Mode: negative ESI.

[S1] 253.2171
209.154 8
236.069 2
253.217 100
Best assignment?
Likely formula C16H30O2 ([M-H]-, ion C16H29O2-). This scan alone may not settle the call. It comes off at 238 s. Collision energy 30.
Annotated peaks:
253.217: C16H29O2- (precursor)
209.154: C13H21O2- (C3H8 lost)

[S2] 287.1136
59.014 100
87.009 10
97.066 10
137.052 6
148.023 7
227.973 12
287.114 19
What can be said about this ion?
Best ion formula, uncertain: C13H19O7-. It comes off at 238 s. Collision energy 30.
Annotated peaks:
287.114: C13H19O7- (precursor)
97.066: C6H9O-
87.009: C3H3O3-
59.014: C2H3O2-

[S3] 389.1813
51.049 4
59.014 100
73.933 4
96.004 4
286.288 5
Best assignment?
Best ion formula, uncertain: C18H29O9-. The spectrum may be mixed. It comes off at 238 s. Collision energy 30.
Annotated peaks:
59.014: C2H3O2-

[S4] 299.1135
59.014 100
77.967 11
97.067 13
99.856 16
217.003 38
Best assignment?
Best ion formula, uncertain: C14H19O7-. The spectrum may be mixed. It comes off at 238 s. Collision energy 30.
Annotated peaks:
97.067: C6H9O-
59.014: C2H3O2-

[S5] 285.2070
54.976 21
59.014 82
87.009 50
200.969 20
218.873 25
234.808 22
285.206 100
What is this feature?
Best ion formula, uncertain: C16H29O4-. The spectrum may be mixed. It comes off at 238 s. Collision energy 30.
Annotated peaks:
285.206: C16H29O4- (precursor)
87.009: C3H3O3-
59.014: C2H3O2-

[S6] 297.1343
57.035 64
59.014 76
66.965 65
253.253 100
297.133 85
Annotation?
Best ion formula, uncertain: C15H21O6-. This scan alone may not settle the call. The spectrum may be mixed. It comes off at 239 s. Collision energy 30.

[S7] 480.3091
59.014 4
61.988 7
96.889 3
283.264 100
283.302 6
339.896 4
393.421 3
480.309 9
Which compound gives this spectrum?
Tentatively the lipid LPE 18:0 (C23H48NO7P, [M-H]-). It comes off at 239 s. Collision energy 30.
Annotated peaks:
480.309: C23H47NO7P- (precursor)
283.302: C19H39O-
283.264: C18H35O2-

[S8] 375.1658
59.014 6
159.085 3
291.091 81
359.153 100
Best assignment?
Best ion formula, uncertain: C17H27O9-. This scan alone may not settle the call. Some main peaks are unassigned, so the spectrum may be mixed. The spectrum may be mixed. It comes off at 239 s. Collision energy 30.

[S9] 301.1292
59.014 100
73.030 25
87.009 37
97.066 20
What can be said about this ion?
Best ion formula, uncertain: C14H21O7-. The spectrum may be mixed. It comes off at 239 s. Collision energy 30.
Annotated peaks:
97.066: C6H9O-
87.009: C3H3O3-
73.030: C3H5O2-
59.014: C2H3O2-

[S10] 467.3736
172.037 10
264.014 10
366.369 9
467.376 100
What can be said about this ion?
Best ion formula, uncertain: C28H51O5-. This scan alone may not settle the call. It comes off at 239 s. Collision energy 30.

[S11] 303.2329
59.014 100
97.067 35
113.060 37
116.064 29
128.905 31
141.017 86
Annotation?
The ion is C20H31O2-. This scan alone may not settle the call. It comes off at 239 s. Collision energy 30.

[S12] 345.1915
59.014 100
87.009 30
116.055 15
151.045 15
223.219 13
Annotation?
The ion is C17H29O7-. This scan alone may not settle the call. The spectrum may be mixed. It comes off at 240 s. Collision energy 30.
Annotated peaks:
87.009: C3H3O3-
59.014: C2H3O2-

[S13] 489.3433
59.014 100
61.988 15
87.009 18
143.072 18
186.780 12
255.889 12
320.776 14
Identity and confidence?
Best ion formula, uncertain: C26H49O8-. This scan alone may not settle the call. The spectrum may be mixed. It comes off at 240 s. Collision energy 30.
Annotated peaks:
143.072: C7H11O3-
87.009: C3H3O3-
59.014: C2H3O2-

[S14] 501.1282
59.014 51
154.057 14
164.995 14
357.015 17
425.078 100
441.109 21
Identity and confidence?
No confident match or formula. The spectrum may be mixed. It comes off at 240 s. Collision energy 30.

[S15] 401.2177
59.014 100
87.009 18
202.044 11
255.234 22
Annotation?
Best ion formula, uncertain: C20H33O8-. The spectrum may be mixed. It comes off at 240 s. Collision energy 30.
Annotated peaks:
87.009: C3H3O3-
59.014: C2H3O2-

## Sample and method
Organism: Caenorhabditis elegans
Instrument: Thermo Orbitrap ID-X Tribrid
Study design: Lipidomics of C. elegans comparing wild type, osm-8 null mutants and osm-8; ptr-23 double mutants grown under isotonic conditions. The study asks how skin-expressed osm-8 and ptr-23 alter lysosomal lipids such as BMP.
This injection: medium: NGM plates with OP50, 51 mM NaCl; time: day 1 adult; genotype: osm-8(dr170) mutant; method: negative mode lipidomics, C18; material: whole worms (day 1 adults)
Dataset: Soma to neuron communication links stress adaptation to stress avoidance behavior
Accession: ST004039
